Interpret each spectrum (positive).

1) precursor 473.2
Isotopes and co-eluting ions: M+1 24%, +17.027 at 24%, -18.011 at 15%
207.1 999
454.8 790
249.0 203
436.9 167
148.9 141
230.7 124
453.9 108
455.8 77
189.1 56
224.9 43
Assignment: Ion formula probably C22H33O11+. The call may need more than this one scan. Observed at 15.3 min. CE 35.

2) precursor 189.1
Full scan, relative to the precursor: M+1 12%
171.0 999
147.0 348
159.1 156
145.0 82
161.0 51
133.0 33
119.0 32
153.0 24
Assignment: Ion formula probably C13H17O+. The call may need more than this one scan. Observed at 15.0 min. CE 35.

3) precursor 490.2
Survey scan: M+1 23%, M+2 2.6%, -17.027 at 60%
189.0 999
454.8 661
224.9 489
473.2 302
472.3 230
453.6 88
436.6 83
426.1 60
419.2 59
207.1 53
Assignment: Ion formula probably C22H36NO11+. The call may need more than this one scan. Observed at 14.9 min. CE 35.

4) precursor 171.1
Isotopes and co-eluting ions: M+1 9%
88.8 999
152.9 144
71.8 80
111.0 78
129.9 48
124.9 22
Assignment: Ion formula probably C9H19N2O+. The call may need more than this one scan. Observed at 16.5 min. CE 35.

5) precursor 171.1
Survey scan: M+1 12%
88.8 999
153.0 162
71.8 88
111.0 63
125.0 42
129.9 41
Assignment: Ion formula probably C9H19N2O+. The call may need more than this one scan. Observed at 15.7 min. CE 35.

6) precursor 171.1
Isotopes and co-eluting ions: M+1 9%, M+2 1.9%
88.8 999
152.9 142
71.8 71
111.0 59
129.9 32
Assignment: Ion formula probably C9H19N2O+. The call may need more than this one scan. Observed at 16.4 min. CE 35.

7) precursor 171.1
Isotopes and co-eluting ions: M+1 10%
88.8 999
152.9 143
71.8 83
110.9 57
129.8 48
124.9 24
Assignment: Ion formula probably C9H19N2O+. The call may need more than this one scan. Observed at 15.9 min. CE 35.

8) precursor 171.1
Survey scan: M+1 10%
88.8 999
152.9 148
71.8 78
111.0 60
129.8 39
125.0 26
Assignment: Ion formula probably C9H19N2O+. The call may need more than this one scan. Observed at 16.5 min. CE 35.

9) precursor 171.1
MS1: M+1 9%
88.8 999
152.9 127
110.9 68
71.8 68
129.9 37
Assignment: Ion formula probably C9H19N2O+. The call may need more than this one scan. Observed at 16.5 min. CE 35.

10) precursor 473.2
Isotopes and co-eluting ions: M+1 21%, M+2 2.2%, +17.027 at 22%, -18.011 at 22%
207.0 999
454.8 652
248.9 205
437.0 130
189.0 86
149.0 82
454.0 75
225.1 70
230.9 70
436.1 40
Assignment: Ion formula probably C22H33O11+. The call may need more than this one scan. Observed at 15.2 min. CE 35.

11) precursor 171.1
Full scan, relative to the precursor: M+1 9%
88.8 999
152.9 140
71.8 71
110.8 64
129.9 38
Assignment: Ion formula probably C9H19N2O+. The call may need more than this one scan. Observed at 16.3 min. CE 35.

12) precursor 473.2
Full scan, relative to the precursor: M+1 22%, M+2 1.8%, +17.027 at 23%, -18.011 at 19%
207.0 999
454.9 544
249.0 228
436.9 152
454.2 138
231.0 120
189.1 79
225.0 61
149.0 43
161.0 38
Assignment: Ion formula probably C22H33O11+. The call may need more than this one scan. Observed at 15.3 min. CE 35.

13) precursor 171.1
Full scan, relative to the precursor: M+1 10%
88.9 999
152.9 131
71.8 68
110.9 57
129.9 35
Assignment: Ion formula probably C9H19N2O+. The call may need more than this one scan. Observed at 16.0 min. CE 35.

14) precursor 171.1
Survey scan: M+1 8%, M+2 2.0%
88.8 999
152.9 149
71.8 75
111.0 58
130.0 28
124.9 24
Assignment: Ion formula probably C9H19N2O+. The call may need more than this one scan. Observed at 15.9 min. CE 35.

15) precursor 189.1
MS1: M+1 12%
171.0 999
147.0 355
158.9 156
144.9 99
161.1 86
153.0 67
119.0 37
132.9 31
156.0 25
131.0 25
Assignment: Ion formula probably C13H17O+. The call may need more than this one scan. Observed at 15.1 min. CE 35.

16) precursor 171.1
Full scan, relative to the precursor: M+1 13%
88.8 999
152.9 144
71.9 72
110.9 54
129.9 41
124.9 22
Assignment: Ion formula probably C9H19N2O+. The call may need more than this one scan. Observed at 16.4 min. CE 35.

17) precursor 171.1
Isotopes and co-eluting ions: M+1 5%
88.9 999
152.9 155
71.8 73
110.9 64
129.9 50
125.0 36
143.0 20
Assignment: Ion formula probably C9H19N2O+. The call may need more than this one scan. Observed at 15.7 min. CE 35.

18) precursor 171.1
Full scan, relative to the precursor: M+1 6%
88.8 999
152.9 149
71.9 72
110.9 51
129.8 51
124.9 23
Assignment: Ion formula probably C9H19N2O+. The call may need more than this one scan. Observed at 15.9 min. CE 35.

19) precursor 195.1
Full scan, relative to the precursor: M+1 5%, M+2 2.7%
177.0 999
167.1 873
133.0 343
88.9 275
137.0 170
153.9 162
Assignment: Ion formula probably C8H11N4O2+. The call may need more than this one scan. Observed at 16.4 min. CE 35.

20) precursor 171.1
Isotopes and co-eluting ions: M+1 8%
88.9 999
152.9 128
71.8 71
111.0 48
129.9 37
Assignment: Ion formula probably C9H19N2O+. The call may need more than this one scan. Observed at 16.0 min. CE 35.

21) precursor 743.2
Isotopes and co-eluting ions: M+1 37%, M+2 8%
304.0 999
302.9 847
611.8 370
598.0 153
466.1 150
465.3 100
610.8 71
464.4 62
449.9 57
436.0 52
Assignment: Ion formula probably C32H39O20+. The call may need more than this one scan. Observed at 16.7 min. CE 35.

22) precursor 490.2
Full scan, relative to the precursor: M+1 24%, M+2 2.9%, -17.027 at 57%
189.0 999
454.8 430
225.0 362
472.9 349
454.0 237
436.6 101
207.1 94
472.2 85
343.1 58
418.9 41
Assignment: Ion formula probably C22H36NO11+. The call may need more than this one scan. (p = 0.73). Observed at 15.0 min. CE 35.

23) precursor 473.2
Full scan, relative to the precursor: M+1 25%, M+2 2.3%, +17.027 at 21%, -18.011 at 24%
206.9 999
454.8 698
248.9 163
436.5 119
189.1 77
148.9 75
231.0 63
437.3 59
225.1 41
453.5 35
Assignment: Ion formula probably C22H33O11+. The call may need more than this one scan. Observed at 15.2 min. CE 35.

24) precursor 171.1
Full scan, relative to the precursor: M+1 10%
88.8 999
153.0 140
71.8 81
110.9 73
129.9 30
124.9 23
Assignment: Ion formula probably C9H19N2O+. The call may need more than this one scan. Observed at 15.8 min. CE 35.

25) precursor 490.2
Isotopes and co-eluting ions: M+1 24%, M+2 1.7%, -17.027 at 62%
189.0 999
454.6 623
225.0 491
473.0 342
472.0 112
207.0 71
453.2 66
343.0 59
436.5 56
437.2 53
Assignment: Ion formula probably C22H36NO11+. The call may need more than this one scan. Observed at 15.0 min. CE 35.

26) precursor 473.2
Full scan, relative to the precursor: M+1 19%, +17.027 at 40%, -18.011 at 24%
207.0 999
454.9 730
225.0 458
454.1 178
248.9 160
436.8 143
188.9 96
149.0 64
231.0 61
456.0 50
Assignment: Ion formula probably C22H33O11+. The call may need more than this one scan. Observed at 15.1 min. CE 35.

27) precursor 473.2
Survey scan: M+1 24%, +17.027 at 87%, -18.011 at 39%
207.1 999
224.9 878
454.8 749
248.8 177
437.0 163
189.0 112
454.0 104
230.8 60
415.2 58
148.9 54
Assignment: Ion formula probably C22H33O11+. The call may need more than this one scan. Observed at 15.1 min. CE 35.

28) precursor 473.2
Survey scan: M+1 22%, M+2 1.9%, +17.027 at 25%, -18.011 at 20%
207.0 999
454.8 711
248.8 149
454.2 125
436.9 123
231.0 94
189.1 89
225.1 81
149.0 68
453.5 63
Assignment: Ion formula probably C22H33O11+. The call may need more than this one scan. Observed at 15.2 min. CE 35.

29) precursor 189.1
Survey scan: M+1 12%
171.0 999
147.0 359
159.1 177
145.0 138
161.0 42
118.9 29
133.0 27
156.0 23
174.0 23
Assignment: Ion formula probably C13H17O+. The call may need more than this one scan. Observed at 15.0 min. CE 35.

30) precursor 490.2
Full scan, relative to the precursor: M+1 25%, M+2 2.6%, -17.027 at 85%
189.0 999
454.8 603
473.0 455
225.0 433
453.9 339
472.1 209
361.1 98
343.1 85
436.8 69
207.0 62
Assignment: Ion formula probably C22H36NO11+. The call may need more than this one scan. Observed at 15.0 min. CE 35.

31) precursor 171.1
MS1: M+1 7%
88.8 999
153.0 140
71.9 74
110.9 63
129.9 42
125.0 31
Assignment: Ion formula probably C9H19N2O+. The call may need more than this one scan. Observed at 15.8 min. CE 35.

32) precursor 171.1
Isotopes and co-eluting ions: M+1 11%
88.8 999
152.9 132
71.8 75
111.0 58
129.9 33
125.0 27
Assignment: Ion formula probably C9H19N2O+. The call may need more than this one scan. Observed at 15.7 min. CE 35.

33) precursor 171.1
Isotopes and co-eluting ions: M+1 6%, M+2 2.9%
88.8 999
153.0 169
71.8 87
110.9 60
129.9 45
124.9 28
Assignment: Ion formula probably C9H19N2O+. The call may need more than this one scan. Observed at 15.8 min. CE 35.

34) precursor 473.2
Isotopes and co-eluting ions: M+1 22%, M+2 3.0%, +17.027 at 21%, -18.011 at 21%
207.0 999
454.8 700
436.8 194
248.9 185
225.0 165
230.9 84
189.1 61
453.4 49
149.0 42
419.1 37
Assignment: Ion formula probably C22H33O11+. The call may need more than this one scan. (p = 0.73). Observed at 15.1 min. CE 35.

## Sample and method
Source given for the study: Solanum lycopersicum
MS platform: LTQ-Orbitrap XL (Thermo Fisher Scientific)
Sample: tissue: fruit; organism: Solanum lycopersicum; isolate: KTP001; dev stage: stage 4 fruit
Project: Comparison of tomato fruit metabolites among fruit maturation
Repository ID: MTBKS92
